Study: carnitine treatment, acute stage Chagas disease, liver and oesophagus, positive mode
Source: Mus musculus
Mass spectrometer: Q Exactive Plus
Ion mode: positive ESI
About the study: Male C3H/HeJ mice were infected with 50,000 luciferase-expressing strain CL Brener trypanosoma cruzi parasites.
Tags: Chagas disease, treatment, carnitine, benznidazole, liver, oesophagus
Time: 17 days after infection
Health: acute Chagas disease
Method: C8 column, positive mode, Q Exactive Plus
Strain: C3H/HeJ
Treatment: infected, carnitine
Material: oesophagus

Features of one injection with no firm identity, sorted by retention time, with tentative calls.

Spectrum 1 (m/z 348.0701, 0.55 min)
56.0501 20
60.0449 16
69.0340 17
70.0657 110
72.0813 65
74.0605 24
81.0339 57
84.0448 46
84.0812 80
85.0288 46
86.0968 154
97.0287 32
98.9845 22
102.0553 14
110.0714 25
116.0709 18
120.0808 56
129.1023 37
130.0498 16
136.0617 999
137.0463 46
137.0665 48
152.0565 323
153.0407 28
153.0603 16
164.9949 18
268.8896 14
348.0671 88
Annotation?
Tentatively 3'-AMP, Nc1ncnc2c1ncn2C1OC(CO)C(OP(=O)(O)O)C1O or a related isomer (C10H14N5O7P, [M+H]+). Class: Purine nucleotides.
Annotated peaks: m/z 70.0657 C4H8N+; m/z 72.0813 C4H10N+; m/z 81.0339 C5H5O+; m/z 84.0448 C4H6NO+; m/z 84.0812 C5H10N+; m/z 85.0288 C4H5O2+; m/z 86.0968 C5H12N+; m/z 120.0808 C8H10N+; m/z 136.0617 C5H6N5+; m/z 137.0463 C5H5N4O+; m/z 348.0671 C10H15N5O7P+ (precursor)
Structure candidates for C10H14N5O7P [M+H]+, most likely first: 0.13 2'-Adenylic acid, Nc1ncnc2c1ncn2C1OC(CO)C(O)C1OP(=O)(O)O; 0.10 3'-AMP, Nc1ncnc2c1ncn2C1OC(CO)C(OP(=O)(O)O)C1O; 0.03 Nc1ncnc2c1ncn2C1OC(CO)C2OP(O)(O)(O)OC21; 0.03 adenosine 5'-monophosphate, Nc1ncnc2c1ncn2C1OC(COP(=O)(O)O)C(O)C1O; 0.71 none of these

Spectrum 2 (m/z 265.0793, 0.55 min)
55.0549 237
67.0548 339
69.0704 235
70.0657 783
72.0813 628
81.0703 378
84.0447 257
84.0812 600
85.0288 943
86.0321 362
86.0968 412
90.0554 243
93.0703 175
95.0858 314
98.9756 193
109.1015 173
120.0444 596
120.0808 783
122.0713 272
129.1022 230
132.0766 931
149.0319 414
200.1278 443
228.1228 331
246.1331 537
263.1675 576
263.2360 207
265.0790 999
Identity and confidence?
By mass alone: 122.0713 C6H8N3+, 90.0554 C3H8NO2+, 86.0968 C5H12N+, 85.0288 C4H5O2+, 84.0812 C5H10N+, 84.0447 C4H6NO+, 81.0703 C6H9+, 72.0813 C4H10N+, 70.0657 C4H8N+, 69.0704 C5H9+, 67.0548 C5H7+, 55.0549 C4H7+.

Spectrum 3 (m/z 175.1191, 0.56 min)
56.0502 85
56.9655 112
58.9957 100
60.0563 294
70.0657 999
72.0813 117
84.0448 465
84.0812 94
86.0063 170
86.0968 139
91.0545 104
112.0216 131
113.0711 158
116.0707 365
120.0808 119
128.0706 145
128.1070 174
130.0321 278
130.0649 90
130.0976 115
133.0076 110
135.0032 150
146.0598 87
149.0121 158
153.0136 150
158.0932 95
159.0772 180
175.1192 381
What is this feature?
Ion C6H15N4O2+, likely [M+H]+ of C6H14N4O2; structure open. Class: Carboxylic acids and derivatives.
Annotated peaks: m/z 56.0502 C3H6N+; m/z 70.0657 C4H8N+; m/z 72.0813 C4H10N+; m/z 84.0448 C4H6NO+ (loss of C2H9N3O); m/z 84.0812 C5H10N+ (loss of CH5N3O2); m/z 86.0968 C5H12N+ (loss of CH3N3O2); m/z 113.0711 C5H9N2O+ (loss of CH6N2O); m/z 116.0707 C5H10NO2+ (loss of CH5N3); m/z 130.0976 C5H12N3O+ (loss of CH3NO); m/z 158.0932 C6H12N3O2+ (loss of NH3); m/z 175.1192 C6H15N4O2+ (precursor)
Structure candidates for C6H14N4O2 [M+H]+, most likely first: 0.50 Arginine, NC(N)=NCCCC(N)C(=O)O; 0.50 none of these

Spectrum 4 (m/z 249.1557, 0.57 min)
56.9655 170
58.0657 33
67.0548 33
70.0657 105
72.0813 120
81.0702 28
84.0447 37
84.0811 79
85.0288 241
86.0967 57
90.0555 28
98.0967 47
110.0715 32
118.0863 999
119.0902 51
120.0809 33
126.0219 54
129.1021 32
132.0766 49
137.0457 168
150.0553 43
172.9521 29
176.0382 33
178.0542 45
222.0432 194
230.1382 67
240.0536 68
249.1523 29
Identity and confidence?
By mass alone: 118.0863 C5H12NO2+, 86.0967 C5H12N+, 84.0811 C5H10N+, 72.0813 C4H10N+, 70.0657 C4H8N+.

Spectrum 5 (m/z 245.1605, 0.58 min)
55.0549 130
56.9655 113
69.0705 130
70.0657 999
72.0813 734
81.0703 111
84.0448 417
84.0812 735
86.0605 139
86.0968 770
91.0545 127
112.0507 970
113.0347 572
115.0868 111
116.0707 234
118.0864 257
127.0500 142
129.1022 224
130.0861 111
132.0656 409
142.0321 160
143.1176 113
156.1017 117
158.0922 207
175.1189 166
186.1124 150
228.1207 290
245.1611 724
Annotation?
Tentative composition C10H21N4O3+.
Annotated peaks: m/z 55.0549 C4H7+; m/z 69.0705 C5H9+; m/z 70.0657 C4H8N+; m/z 72.0813 C4H10N+; m/z 81.0703 C6H9+; m/z 84.0448 C4H6NO+; m/z 84.0812 C5H10N+; m/z 86.0605 C4H8NO+; m/z 86.0968 C5H12N+; m/z 91.0545 C7H7+; m/z 112.0507 C4H6N3O+; m/z 113.0347 C4H5N2O2+; m/z 115.0868 C5H11N2O+; m/z 116.0707 C5H10NO2+; m/z 118.0864 C5H12NO2+; m/z 127.0500 C5H7N2O2+; m/z 129.1022 C6H13N2O+; m/z 130.0861 C6H12NO2+; m/z 132.0656 C5H10NO3+; m/z 143.1176 C7H15N2O+; m/z 156.1017 C8H14NO2+ (loss of C2H7N3O); m/z 158.0922 C6H12N3O2+ (loss of C4H9NO); m/z 175.1189 C6H15N4O2+ (loss of C4H6O); m/z 186.1124 C9H16NO3+ (loss of CH5N3); m/z 245.1611 C10H21N4O3+ (precursor)

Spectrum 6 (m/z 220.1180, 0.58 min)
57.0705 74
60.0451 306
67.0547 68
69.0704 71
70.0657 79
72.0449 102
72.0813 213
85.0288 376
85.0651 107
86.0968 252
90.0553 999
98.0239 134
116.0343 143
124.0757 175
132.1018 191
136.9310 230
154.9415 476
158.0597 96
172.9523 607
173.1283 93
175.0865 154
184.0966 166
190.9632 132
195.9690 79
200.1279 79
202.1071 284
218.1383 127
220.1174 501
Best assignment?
Tentatively pantothenic acid, CC(C)(CO)C(O)C(=O)NCCC(=O)O (C9H17NO5, [M+H]+).
Annotated peaks: m/z 57.0705 C4H9+; m/z 60.0451 C2H6NO+; m/z 67.0547 C5H7+; m/z 69.0704 C5H9+; m/z 70.0657 C4H8N+; m/z 72.0449 C3H6NO+; m/z 72.0813 C4H10N+; m/z 85.0288 C4H5O2+; m/z 85.0651 C5H9O+; m/z 86.0968 C5H12N+; m/z 90.0553 C3H8NO2+; m/z 98.0239 C4H4NO2+; m/z 116.0343 C4H6NO3+; m/z 124.0757 C7H10NO+ (loss of C2H8O4); m/z 132.1018 C6H14NO2+ (loss of C3H4O3); m/z 184.0966 C9H14NO3+ (loss of 2 H2O); m/z 202.1071 C9H16NO4+ (loss of H2O); m/z 220.1174 C9H18NO5+ (precursor)
Structure candidates for C9H17NO5 [M+H]+, most likely first: 0.65 pantothenic acid, CC(C)(CO)C(O)C(=O)NCCC(=O)O; 0.05 3-[(3,5-dihydroxy-3-methylpentanoyl)amino]propanoic acid, CC(O)(CCO)CC(=O)NCCC(=O)O; 0.04 3-[(2,4-dihydroxy-4-methylpentanoyl)amino]propanoic acid, CC(C)(O)CC(O)C(=O)NCCC(=O)O; 0.26 none of these

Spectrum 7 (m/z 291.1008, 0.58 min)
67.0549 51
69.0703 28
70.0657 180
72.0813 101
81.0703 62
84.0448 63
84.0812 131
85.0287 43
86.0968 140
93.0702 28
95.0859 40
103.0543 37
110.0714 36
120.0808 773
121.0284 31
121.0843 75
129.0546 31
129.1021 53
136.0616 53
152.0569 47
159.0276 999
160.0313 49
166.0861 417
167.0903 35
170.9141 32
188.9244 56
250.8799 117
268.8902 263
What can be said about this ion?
Candidate ion formulas, none certain: C11H19N2O5S+ (79% of fragment height). By mass alone: 120.0808 C8H10N+, 86.0968 C5H12N+, 84.0812 C5H10N+, 84.0448 C4H6NO+, 81.0703 C6H9+, 72.0813 C4H10N+, 70.0657 C4H8N+, 67.0549 C5H7+.

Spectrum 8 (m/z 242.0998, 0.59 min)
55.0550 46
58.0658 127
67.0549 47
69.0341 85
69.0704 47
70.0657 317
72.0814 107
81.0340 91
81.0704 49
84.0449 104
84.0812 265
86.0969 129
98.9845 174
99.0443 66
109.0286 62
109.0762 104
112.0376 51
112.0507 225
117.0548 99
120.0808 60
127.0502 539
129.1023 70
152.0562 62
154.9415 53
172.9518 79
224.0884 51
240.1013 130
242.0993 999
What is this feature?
Ion C9H17NNaO5+, likely [M+Na]+ of C9H17NO5; structure open. This scan alone may not settle the call.
Annotated peaks: m/z 55.0550 C4H7+; m/z 58.0658 C3H8N+; m/z 67.0549 C5H7+; m/z 69.0341 C4H5O+; m/z 69.0704 C5H9+; m/z 70.0657 C4H8N+; m/z 72.0814 C4H10N+; m/z 81.0340 C5H5O+; m/z 81.0704 C6H9+; m/z 84.0449 C4H6NO+; m/z 84.0812 C5H10N+; m/z 86.0969 C5H12N+; m/z 99.0443 C5H7O2+; m/z 109.0286 C6H5O2+; m/z 112.0376 C3H7NNaO2+; m/z 117.0548 C5H9O3+; m/z 120.0808 C8H10N+; m/z 152.0562 C4H10NO5+ (loss of C5H7Na); m/z 224.0884 C9H15NNaO4+ (loss of H2O); m/z 242.0993 C9H17NNaO5+ (precursor)
Structure candidates for C9H17NO5 [M+Na]+, most likely first: 0.14 pantothenic acid, CC(C)(CO)C(O)C(=O)NCCC(=O)O; 0.86 none of these

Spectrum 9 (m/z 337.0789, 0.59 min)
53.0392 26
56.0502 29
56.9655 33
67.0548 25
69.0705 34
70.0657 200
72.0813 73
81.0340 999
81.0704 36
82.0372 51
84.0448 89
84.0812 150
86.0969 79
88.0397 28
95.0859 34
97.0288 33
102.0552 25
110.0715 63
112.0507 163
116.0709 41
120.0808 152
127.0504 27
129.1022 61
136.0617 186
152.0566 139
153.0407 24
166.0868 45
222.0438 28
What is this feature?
By mass alone: 120.0808 C8H10N+, 86.0969 C5H12N+, 84.0812 C5H10N+, 84.0448 C4H6NO+, 81.0340 C5H5O+, 72.0813 C4H10N+, 70.0657 C4H8N+.

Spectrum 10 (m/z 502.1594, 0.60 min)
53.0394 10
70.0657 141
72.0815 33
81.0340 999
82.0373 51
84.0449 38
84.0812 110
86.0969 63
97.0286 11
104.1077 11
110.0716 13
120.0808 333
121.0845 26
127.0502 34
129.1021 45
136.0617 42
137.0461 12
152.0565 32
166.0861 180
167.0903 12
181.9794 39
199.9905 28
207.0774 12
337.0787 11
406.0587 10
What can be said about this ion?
By mass alone: 120.0808 C8H10N+, 86.0969 C5H12N+, 84.0812 C5H10N+, 81.0340 C5H5O+, 70.0657 C4H8N+.

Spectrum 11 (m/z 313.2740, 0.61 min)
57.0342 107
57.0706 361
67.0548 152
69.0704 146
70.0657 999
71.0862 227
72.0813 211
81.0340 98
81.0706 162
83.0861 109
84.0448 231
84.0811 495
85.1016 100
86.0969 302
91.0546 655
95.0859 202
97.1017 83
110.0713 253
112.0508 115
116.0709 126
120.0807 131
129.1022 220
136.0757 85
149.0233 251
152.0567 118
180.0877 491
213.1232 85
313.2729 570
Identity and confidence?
By mass alone: 110.0713 C5H8N3+, 97.1017 C7H13+, 95.0859 C7H11+, 91.0546 C7H7+, 86.0969 C5H12N+, 85.1016 C6H13+, 84.0811 C5H10N+, 84.0448 C4H6NO+, 83.0861 C6H11+, 81.0706 C6H9+, 81.0340 C5H5O+, 72.0813 C4H10N+, 71.0862 C5H11+, 70.0657 C4H8N+, 69.0704 C5H9+, 67.0548 C5H7+, 57.0706 C4H9+, 57.0342 C3H5O+.

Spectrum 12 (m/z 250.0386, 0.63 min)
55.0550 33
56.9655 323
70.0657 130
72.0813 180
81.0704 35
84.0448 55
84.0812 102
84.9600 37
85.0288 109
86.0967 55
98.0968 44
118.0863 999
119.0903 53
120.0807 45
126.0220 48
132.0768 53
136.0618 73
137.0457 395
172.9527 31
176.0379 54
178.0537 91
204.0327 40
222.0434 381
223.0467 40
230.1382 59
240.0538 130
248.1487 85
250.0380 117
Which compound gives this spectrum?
Precursor loses CO to 222.0434. By mass alone: 85.0288 C4H5O2+, 84.0812 C5H10N+, 84.0448 C4H6NO+, 72.0813 C4H10N+, 70.0657 C4H8N+.

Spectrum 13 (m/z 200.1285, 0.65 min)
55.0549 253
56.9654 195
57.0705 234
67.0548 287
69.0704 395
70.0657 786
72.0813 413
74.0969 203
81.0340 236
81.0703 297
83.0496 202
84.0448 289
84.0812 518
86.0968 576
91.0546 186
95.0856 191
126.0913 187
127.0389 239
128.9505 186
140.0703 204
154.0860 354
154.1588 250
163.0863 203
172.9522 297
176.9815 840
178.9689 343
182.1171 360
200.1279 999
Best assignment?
Tentative composition C10H18NO3+.
Annotated peaks: m/z 55.0549 C4H7+; m/z 57.0705 C4H9+; m/z 67.0548 C5H7+; m/z 69.0704 C5H9+; m/z 70.0657 C4H8N+; m/z 72.0813 C4H10N+; m/z 74.0969 C4H12N+; m/z 81.0340 C5H5O+; m/z 81.0703 C6H9+; m/z 83.0496 C5H7O+; m/z 84.0448 C4H6NO+; m/z 84.0812 C5H10N+; m/z 86.0968 C5H12N+; m/z 91.0546 C7H7+; m/z 95.0856 C7H11+; m/z 126.0913 C7H12NO+ (loss of C3H6O2); m/z 127.0389 C6H7O3+ (loss of C4H11N); m/z 140.0703 C7H10NO2+ (loss of C3H8O); m/z 154.0860 C8H12NO2+ (loss of C2H6O); m/z 182.1171 C10H16NO2+ (loss of H2O); m/z 200.1279 C10H18NO3+ (precursor)

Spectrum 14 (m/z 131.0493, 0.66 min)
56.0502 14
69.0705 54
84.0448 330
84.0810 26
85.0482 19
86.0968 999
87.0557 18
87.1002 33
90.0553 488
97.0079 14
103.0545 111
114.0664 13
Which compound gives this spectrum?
Precursor loses CO to 103.0545. By mass alone: 103.0545 C8H7+, 69.0705 C5H9+.

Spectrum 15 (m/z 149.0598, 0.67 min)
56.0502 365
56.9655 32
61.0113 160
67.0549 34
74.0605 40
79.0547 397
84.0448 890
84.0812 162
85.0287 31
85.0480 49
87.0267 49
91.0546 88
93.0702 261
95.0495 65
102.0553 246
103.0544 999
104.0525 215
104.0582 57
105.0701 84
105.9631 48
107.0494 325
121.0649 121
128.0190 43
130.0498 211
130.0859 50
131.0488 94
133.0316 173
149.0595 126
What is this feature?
Precursor loses CO to 121.0649, C2H2O to 107.0494, CH2O2 to 103.0544. By mass alone: 105.0701 C8H9+, 103.0544 C8H7+, 95.0495 C6H7O+, 93.0702 C7H9+, 91.0546 C7H7+, 84.0812 C5H10N+, 79.0547 C6H7+, 56.0502 C3H6N+.

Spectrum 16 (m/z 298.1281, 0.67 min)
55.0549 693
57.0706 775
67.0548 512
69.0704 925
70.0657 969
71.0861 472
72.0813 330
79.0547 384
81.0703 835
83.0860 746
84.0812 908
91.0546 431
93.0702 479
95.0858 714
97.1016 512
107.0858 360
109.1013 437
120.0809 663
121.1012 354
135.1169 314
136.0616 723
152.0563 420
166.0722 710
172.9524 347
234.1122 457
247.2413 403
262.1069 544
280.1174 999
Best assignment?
Ion C14H20NO6+, likely [M+H]+ of C14H19NO6; structure open. This scan alone may not settle the call.
Annotated peaks: m/z 55.0549 C4H7+; m/z 57.0706 C4H9+; m/z 67.0548 C5H7+; m/z 69.0704 C5H9+; m/z 70.0657 C4H8N+; m/z 71.0861 C5H11+; m/z 72.0813 C4H10N+; m/z 79.0547 C6H7+; m/z 81.0703 C6H9+; m/z 83.0860 C6H11+; m/z 84.0812 C5H10N+; m/z 91.0546 C7H7+; m/z 93.0702 C7H9+; m/z 95.0858 C7H11+; m/z 97.1016 C7H13+; m/z 107.0858 C8H11+; m/z 109.1013 C8H13+; m/z 120.0809 C8H10N+; m/z 121.1012 C9H13+; m/z 135.1169 C10H15+; m/z 136.0616 C4H10NO4+; m/z 152.0563 C4H10NO5+; m/z 166.0722 C5H12NO5+; m/z 234.1122 C13H16NO3+ (loss of CH2O2 + H2O); m/z 262.1069 C14H16NO4+ (loss of 2 H2O); m/z 280.1174 C14H18NO5+ (loss of H2O)

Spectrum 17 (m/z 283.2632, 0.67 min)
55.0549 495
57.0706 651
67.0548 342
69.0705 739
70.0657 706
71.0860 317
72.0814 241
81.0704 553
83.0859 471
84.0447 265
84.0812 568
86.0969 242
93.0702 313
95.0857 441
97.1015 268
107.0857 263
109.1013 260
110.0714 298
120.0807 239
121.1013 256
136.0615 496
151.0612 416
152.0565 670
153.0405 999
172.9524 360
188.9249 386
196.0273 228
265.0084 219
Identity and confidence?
By mass alone: 109.1013 C8H13+, 97.1015 C7H13+, 95.0857 C7H11+, 83.0859 C6H11+, 81.0704 C6H9+, 72.0814 C4H10N+, 71.0860 C5H11+, 70.0657 C4H8N+, 69.0705 C5H9+, 67.0548 C5H7+, 57.0706 C4H9+, 55.0549 C4H7+.

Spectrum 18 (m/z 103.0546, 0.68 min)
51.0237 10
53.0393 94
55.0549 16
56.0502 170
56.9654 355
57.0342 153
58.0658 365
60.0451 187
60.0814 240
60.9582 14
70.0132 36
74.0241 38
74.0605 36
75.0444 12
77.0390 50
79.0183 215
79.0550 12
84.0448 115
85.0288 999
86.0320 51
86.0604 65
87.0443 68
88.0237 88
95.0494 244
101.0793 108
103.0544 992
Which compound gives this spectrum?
Tentative composition C8H7+. The call may need more than this one scan. Some main peaks are unassigned, so the spectrum may be mixed.

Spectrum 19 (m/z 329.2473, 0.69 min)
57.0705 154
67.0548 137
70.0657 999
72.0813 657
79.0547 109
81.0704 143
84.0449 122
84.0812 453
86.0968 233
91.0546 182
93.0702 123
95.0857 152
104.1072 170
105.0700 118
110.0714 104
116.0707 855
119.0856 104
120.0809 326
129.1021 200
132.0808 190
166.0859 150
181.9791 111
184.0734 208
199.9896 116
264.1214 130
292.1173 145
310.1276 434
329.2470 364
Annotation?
By mass alone: 120.0809 C8H10N+, 119.0856 C9H11+, 116.0707 C5H10NO2+, 105.0700 C8H9+, 104.1072 C5H14NO+, 95.0857 C7H11+, 93.0702 C7H9+, 91.0546 C7H7+, 86.0968 C5H12N+, 84.0812 C5H10N+, 84.0449 C4H6NO+, 81.0704 C6H9+, 79.0547 C6H7+, 72.0813 C4H10N+, 70.0657 C4H8N+, 67.0548 C5H7+, 57.0705 C4H9+.
